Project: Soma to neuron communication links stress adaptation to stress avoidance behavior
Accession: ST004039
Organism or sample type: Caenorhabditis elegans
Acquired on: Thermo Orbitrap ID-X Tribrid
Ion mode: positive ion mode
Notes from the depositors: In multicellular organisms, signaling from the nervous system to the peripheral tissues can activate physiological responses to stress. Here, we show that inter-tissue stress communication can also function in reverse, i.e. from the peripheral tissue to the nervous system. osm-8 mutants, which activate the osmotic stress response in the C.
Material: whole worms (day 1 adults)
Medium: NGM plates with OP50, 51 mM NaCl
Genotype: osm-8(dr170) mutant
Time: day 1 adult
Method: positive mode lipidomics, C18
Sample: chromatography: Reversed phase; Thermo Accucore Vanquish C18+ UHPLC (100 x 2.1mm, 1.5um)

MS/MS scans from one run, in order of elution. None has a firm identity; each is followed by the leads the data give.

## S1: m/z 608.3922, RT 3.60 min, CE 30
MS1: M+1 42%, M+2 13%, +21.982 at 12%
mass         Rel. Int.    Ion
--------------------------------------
184.073      999          C5H15NO4P+
608.392      62           precursor
Tentative composition C30H59NO9P+.

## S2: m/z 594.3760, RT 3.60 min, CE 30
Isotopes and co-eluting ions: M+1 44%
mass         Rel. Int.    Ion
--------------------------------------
184.052      38
184.073      999          C5H15NO4P+
453.325      55
594.379      35           precursor
Tentatively the lipid PC 21:1;O (C29H56NO9P, [M+H]+).

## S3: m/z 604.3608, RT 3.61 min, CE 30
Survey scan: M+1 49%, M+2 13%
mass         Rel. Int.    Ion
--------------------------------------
74.096       93           C4H12N+
81.070       141          C6H9+
102.091      91           C5H12NO+
113.060      132          C6H9O2+
123.117      138          C9H15+
137.060      353          C8H9O2+
184.074      101          C5H15NO4P+
272.209      69
327.291      111          C23H37N+•
339.288      153          C21H39O3+
393.299      95           C24H41O4+
451.344      344
463.342      999          C28H47O5+
604.365      128          precursor
Tentative composition C30H55NO9P+.

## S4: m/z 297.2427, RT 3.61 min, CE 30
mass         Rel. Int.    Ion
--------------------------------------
72.091       591
95.086       758          C7H11+
109.101      947          C8H13+
279.231      999          C18H31O2+ loss of H2O
Likely formula C18H32O3 ([M+H]+, ion C18H33O3+). The spectrum may be mixed.

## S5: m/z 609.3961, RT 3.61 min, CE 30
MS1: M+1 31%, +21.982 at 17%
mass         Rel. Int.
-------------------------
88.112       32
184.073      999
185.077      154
Composition C30H59NO9P+; not identified further. Class: Glycerophospholipids. What was isolated is the M+1 isotope of that ion.

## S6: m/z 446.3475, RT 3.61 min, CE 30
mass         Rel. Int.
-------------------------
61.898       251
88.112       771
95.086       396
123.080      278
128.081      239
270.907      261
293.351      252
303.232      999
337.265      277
Tentative composition C24H48NO6+. This ion alone may not settle the call. Some main peaks are unassigned, so the spectrum may be mixed. The spectrum may be mixed.

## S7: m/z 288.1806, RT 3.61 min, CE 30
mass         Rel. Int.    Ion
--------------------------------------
88.076       379          C4H10NO+
106.086      999          C4H12NO2+
227.200      270
Tentative composition C14H26NO5+. This ion alone may not settle the call. The spectrum may be mixed.

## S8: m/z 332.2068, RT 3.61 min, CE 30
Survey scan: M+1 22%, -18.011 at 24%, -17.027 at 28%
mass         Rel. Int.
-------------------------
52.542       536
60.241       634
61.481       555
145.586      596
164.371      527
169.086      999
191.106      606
Tentative composition C16H30NO6+. A better scan would help confirm this. Some main peaks are unassigned, so the spectrum may be mixed.

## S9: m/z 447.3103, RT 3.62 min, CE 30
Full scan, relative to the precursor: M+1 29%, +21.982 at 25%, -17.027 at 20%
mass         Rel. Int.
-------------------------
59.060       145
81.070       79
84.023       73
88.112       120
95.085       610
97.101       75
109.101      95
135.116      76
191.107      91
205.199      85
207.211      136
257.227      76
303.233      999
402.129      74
Tentative composition C27H43O5+.

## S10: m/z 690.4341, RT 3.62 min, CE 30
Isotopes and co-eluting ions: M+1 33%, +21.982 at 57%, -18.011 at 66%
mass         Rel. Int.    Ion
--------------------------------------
184.073      999          C5H15NO4P+
690.432      52           precursor
Tentatively the lipid PS 29:2 (C35H64NO10P, [M+H]+).

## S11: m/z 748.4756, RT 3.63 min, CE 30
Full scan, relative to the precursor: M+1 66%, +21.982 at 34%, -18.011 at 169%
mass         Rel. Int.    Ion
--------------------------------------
184.073      999          C5H15NO4P+
185.077      36
748.472      38           precursor
Tentatively the lipid PC 30:3;O3 (C38H70NO11P, [M+H]+).

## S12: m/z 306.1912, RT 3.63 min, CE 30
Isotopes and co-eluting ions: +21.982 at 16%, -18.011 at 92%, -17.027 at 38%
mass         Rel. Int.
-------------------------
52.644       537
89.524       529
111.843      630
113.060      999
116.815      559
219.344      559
Composition C14H28NO6+; not identified further. A better scan would help confirm this. Some main peaks are unassigned, so the spectrum may be mixed.

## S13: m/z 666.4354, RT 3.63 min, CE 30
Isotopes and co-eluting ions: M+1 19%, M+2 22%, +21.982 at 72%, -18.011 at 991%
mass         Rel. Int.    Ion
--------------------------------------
184.053      52
184.073      999          C5H15NO4P+
185.078      77
666.428      58           precursor
Tentatively the lipid PC 25:1;O2 (C33H64NO10P, [M+H]+).

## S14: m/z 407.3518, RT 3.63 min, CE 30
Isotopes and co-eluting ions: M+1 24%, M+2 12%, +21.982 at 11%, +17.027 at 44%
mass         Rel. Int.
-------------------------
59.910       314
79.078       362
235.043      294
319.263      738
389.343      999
Tentative composition C26H47O3+. A better scan would help confirm this.

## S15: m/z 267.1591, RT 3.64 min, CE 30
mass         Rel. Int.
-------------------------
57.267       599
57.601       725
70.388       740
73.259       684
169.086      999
Composition C15H23O4+; not identified further. A better scan would help confirm this. Some main peaks are unassigned, so the spectrum may be mixed. The spectrum may be mixed.

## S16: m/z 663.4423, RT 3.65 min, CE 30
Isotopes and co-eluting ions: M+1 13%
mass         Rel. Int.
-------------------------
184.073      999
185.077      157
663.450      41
Tentatively the lipid PS O-28:2 (C34H64NO9P, [M+H]+). What was isolated is the M+1 isotope of that ion.

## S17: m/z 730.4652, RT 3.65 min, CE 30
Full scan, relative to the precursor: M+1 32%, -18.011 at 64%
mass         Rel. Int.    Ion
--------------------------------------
184.073      999          C5H15NO4P+
730.459      31           precursor
Likely formula C38H68NO10P ([M+H]+, ion C38H69NO10P+).

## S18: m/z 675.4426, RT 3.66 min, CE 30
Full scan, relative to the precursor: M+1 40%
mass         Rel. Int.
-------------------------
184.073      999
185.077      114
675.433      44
Tentative composition C35H65NO9P+. Class: Glycerophospholipids. What was isolated is the M+1 isotope of that ion.

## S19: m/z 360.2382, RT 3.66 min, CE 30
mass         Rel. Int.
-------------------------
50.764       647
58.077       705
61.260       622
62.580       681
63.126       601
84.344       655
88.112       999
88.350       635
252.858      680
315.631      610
Tentative composition C18H34NO6+. A better scan would help confirm this. Some main peaks are unassigned, so the spectrum may be mixed. The spectrum may be mixed.

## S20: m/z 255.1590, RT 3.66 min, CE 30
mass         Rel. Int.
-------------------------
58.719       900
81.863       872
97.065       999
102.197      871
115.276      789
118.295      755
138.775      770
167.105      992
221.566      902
Tentative composition C14H23O4+. A better scan would help confirm this. Some main peaks are unassigned, so the spectrum may be mixed. The spectrum may be mixed.

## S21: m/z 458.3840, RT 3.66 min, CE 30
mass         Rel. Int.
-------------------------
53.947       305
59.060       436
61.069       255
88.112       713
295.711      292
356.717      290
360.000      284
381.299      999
Tentative composition C26H52NO5+. This ion alone may not settle the call. The spectrum may be mixed.

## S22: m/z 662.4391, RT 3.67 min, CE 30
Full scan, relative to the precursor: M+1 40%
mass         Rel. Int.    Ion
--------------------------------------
184.073      999          C5H15NO4P+
662.437      36           precursor
Likely the lipid PS O-28:2 (C34H64NO9P, [M+H]+).

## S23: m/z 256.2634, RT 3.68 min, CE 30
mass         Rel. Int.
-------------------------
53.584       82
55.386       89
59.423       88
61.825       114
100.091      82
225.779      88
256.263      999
Composition C16H34NO+; not identified further. May be an in-source fragment.

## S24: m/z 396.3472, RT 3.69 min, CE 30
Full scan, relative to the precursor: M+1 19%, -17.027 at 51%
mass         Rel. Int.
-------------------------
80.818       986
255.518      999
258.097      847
Tentative composition C24H46NO3+. A better scan would help confirm this. Some main peaks are unassigned, so the spectrum may be mixed.

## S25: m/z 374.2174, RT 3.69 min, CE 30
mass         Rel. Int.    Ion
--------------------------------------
60.081       712          C3H10N+
77.943       629
88.112       999          C5H14N+
169.085      980          C9H13O3+
236.946      805
263.230      719
Tentative composition C18H32NO7+. A better scan would help confirm this. The spectrum may be mixed.

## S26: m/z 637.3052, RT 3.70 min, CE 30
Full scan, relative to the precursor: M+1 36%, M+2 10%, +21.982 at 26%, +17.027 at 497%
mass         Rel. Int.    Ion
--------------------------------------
147.117      31
184.073      59
337.024      153          C11H15O8P2+
393.086      205          C15H23O8P2+
469.118      84           C21H27O8P2+
525.180      452          C25H35O8P2+
581.243      999          C29H43O8P2+ loss of C4H8
582.246      46
637.305      174          precursor
Tentative composition C33H51O8P2+.
Possible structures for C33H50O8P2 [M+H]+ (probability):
- 0.47 CC(C)(C)c1ccc(OP2(=O)OCC3(CO2)COP(=O)(Oc2ccc(C(C)(C)C)cc2C(C)(C)C)OC3)c(C(C)(C)C)c1
- 0.53 not listed

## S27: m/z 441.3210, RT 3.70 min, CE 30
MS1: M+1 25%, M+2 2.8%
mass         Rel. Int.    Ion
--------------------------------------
69.070       230          C5H9+
81.070       307          C6H9+
83.085       213          C6H11+
85.028       732          C4H5O2+
95.086       465          C7H11+
97.101       279          C7H13+
109.101      239          C8H13+
121.101      180          C9H13+
123.117      203          C9H15+
135.117      293          C10H15+
149.132      187          C11H17+
159.065      999          C7H11O4+
265.252      470          C18H33O+
381.300      759          C23H41O4+ loss of C2H4O2
Likely formula C25H44O6 ([M+H]+, ion C25H45O6+).

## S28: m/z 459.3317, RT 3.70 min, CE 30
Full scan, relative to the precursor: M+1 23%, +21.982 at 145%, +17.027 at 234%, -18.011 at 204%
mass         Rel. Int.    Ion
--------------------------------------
57.027       54
59.060       91
83.085       87           C6H11+
117.054      472          C5H9O3+
119.085      59           C9H11+
339.288      102          C21H39O3+
381.300      999          C23H41O4+ loss of C2H6O3
382.304      76
Likely formula C25H46O7 ([M+H]+, ion C25H47O7+).
Possible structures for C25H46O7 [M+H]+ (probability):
- 0.14 CCCCCCCCCCCCCCCC(CC(=O)OC(CO)COC(C)=O)OC(C)=O
- 0.86 not listed

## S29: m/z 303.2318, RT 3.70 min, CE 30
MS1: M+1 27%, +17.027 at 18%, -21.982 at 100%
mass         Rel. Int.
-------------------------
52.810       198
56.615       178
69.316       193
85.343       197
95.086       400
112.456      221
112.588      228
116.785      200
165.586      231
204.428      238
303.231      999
Composition C20H31O2+; not identified further. A better scan would help confirm this. Some main peaks are unassigned, so the spectrum may be mixed.
